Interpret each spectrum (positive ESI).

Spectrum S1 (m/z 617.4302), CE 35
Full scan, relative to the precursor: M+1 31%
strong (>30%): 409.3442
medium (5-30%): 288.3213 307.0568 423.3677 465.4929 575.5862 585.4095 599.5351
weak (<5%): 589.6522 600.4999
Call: Tentative formulas, best first: C27H61N4O11+, score 0.23. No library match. Retention time: 93.1 min.

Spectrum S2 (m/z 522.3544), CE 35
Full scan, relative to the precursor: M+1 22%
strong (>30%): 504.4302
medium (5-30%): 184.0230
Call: Tentative composition C26H53NO7P+. This scan alone may not settle the call. Some main peaks are unassigned, so the spectrum may be mixed. Retention time: 92.9 min.

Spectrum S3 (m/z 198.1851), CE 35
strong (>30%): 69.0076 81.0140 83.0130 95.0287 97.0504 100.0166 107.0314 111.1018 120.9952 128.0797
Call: No formula scored well. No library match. Retention time: 93.4 min.

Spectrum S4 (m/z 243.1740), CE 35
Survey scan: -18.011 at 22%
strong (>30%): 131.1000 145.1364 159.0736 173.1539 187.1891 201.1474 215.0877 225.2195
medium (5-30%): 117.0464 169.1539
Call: No formula scored well. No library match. Retention time: 93.0 min.

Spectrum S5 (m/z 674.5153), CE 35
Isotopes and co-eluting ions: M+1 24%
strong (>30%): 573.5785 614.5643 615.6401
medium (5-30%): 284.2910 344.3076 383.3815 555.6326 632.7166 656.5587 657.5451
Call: Reads as inorganic or metal-containing ion. (p = 0.65). Retention time: 92.5 min.

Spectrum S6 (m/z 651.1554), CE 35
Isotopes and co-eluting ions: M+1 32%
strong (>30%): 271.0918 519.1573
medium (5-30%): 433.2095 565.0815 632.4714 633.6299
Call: Composition C29H31O17+; not identified further. This scan alone may not settle the call. Some main peaks are unassigned, so the spectrum may be mixed. Retention time: 93.5 min.

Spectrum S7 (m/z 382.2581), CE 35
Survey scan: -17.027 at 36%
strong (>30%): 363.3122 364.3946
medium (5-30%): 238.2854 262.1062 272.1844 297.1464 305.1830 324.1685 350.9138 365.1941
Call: Tentative composition C21H36NO5+. This scan alone may not settle the call. Some main peaks are unassigned, so the spectrum may be mixed. Retention time: 93.8 min.

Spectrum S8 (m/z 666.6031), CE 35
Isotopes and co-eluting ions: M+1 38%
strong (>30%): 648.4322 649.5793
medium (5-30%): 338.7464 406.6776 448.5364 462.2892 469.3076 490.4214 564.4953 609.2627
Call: Tentative composition C41H80NO5+. Some main peaks are unassigned, so the spectrum may be mixed. Retention time: 93.1 min.

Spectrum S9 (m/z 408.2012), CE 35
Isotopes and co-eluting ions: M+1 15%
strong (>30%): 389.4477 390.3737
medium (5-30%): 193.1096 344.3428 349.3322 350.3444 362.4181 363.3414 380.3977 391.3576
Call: Tentative composition C21H30NO7+. Another ion of the same compound would help confirm this. Some main peaks are unassigned, so the spectrum may be mixed. Retention time: 93.5 min.

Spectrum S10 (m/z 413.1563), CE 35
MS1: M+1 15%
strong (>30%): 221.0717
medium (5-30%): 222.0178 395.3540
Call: Composition C21H26NaO7+; not identified further. This scan alone may not settle the call. Some main peaks are unassigned, so the spectrum may be mixed. Retention time: 93.5 min.

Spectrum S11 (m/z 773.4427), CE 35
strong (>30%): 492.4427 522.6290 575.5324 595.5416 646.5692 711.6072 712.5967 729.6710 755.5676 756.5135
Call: Tentative composition C41H66NaO12+. Some main peaks are unassigned, so the spectrum may be mixed. Retention time: 93.4 min.

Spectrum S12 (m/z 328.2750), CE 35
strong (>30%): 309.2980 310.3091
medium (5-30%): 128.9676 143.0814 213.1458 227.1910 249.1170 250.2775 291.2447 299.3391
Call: No formula scored well. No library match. The spectrum may be mixed. Retention time: 92.2 min.

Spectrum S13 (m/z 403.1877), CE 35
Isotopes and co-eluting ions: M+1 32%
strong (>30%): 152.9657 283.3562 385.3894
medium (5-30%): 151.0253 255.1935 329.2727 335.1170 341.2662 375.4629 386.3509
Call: Tentative composition C21H32KO5+. Another ion of the same compound would help confirm this. Some main peaks are unassigned, so the spectrum may be mixed. Retention time: 93.8 min.

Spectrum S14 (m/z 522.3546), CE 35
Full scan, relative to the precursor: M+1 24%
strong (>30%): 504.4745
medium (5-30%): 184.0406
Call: Tentative composition C26H53NO7P+. This scan alone may not settle the call. Some main peaks are unassigned, so the spectrum may be mixed. Retention time: 92.9 min.

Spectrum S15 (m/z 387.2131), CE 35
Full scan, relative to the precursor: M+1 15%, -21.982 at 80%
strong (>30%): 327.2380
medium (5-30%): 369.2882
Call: Tentative composition C21H32NaO5+. This scan alone may not settle the call. Some main peaks are unassigned, so the spectrum may be mixed. Retention time: 93.8 min.

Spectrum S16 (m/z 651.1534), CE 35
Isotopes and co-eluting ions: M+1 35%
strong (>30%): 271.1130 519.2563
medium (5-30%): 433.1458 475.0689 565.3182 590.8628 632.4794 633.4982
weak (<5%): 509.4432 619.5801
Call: Tentative composition C27H32NaO17+. This scan alone may not settle the call. (p = 0.72). Retention time: 93.6 min.
Fragment ions: 475.0689 C16H20NaO15+; 433.1458 C20H26NaO9+; 271.1130 C20H15O+

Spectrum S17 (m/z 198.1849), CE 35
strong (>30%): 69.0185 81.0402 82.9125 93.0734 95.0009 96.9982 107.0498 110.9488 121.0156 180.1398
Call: No formula scored well. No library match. Retention time: 93.3 min.

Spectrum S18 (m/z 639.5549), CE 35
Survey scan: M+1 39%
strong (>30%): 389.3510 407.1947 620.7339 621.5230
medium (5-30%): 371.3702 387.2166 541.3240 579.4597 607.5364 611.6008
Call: Tentative composition C39H75O6+. This scan alone may not settle the call. Some main peaks are unassigned, so the spectrum may be mixed. Retention time: 92.7 min.

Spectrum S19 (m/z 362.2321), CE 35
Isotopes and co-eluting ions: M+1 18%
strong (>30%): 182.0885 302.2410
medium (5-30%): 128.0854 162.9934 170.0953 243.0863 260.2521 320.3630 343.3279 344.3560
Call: Tentative composition C21H32NO4+. This scan alone may not settle the call. Some main peaks are unassigned, so the spectrum may be mixed. Retention time: 92.6 min.

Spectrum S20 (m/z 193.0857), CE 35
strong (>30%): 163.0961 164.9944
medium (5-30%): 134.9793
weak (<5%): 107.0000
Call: Tentative composition C11H13O3+. This scan alone may not settle the call. Some main peaks are unassigned, so the spectrum may be mixed. Retention time: 93.3 min.

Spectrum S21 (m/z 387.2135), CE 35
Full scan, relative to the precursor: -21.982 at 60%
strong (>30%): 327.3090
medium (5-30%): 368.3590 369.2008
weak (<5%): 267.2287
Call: Tentative composition C21H32NaO5+. This scan alone may not settle the call. Some main peaks are unassigned, so the spectrum may be mixed. Retention time: 93.8 min.

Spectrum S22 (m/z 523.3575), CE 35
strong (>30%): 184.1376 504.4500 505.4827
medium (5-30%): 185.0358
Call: Tentative composition C26H53NO7P+. What was isolated is the M+1 isotope of that ion. Retention time: 93.2 min.

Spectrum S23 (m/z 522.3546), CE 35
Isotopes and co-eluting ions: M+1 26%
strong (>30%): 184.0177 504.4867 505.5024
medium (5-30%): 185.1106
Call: Tentative composition C26H53NO7P+. This scan alone may not settle the call. Some main peaks are unassigned, so the spectrum may be mixed. Retention time: 93.1 min.

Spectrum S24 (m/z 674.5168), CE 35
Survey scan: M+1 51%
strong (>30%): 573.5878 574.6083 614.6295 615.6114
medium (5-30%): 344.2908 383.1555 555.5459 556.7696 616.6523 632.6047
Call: Reads as inorganic or metal-containing ion. (p = 0.65). Retention time: 92.6 min.

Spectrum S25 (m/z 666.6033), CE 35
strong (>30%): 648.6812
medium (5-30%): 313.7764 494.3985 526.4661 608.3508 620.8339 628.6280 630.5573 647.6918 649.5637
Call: Tentative composition C41H80NO5+. This scan alone may not settle the call. Some main peaks are unassigned, so the spectrum may be mixed. Retention time: 93.2 min.

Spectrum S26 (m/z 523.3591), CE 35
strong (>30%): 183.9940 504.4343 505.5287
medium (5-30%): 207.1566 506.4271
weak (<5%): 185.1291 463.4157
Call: Tentative composition C26H53NO7P+. What was isolated is the M+1 isotope of that ion. Retention time: 92.5 min.

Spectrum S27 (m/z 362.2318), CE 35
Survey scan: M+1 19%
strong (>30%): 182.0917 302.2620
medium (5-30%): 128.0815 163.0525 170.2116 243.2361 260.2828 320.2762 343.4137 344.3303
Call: Tentative composition C21H32NO4+. This scan alone may not settle the call. Some main peaks are unassigned, so the spectrum may be mixed. Retention time: 92.6 min.

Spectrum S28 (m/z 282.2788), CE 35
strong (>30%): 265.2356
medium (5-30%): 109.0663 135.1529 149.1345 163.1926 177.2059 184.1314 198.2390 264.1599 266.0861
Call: Tentative composition C18H36NO+. Some main peaks are unassigned, so the spectrum may be mixed. Retention time: 92.3 min.

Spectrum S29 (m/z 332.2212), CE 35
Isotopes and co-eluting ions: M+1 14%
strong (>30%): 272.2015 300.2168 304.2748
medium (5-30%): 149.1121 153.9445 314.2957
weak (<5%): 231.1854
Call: Tentative composition C20H30NO3+. Some main peaks are unassigned, so the spectrum may be mixed. Retention time: 92.4 min.

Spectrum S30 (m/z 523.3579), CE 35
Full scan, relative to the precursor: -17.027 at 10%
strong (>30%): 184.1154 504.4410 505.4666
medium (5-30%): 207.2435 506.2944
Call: Tentative composition C26H53NO7P+. What was isolated is the M+1 isotope of that ion. Retention time: 92.6 min.

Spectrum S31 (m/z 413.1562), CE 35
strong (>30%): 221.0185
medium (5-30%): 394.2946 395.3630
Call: No formula scored well. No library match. Retention time: 93.4 min.

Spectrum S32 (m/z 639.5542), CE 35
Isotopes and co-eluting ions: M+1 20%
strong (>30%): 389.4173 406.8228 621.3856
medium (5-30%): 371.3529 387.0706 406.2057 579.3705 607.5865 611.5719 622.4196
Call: Tentative composition C39H75O6+. This scan alone may not settle the call. Some main peaks are unassigned, so the spectrum may be mixed. Retention time: 93.3 min.

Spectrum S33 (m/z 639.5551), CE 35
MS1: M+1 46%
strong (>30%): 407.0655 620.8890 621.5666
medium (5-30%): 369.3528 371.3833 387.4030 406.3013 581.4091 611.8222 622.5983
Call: Tentative composition C39H75O6+. This scan alone may not settle the call. Some main peaks are unassigned, so the spectrum may be mixed. Retention time: 93.3 min.

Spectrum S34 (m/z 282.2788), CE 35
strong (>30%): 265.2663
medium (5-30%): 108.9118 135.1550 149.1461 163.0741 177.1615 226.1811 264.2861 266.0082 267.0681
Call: Tentative composition C18H36NO+. Some main peaks are unassigned, so the spectrum may be mixed. Retention time: 92.3 min.

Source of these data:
Listed for the study as a whole: Petroselinum crispum, blank sample
Mass spectrometer: LTQ-FT (Thermo Fisher Scientific)
Run details: organism: Petroselinum crispum; tissue: root; treatment: cultivation shelf grown; cultivar: Paramount
Study: LC-MS analysis of parsley
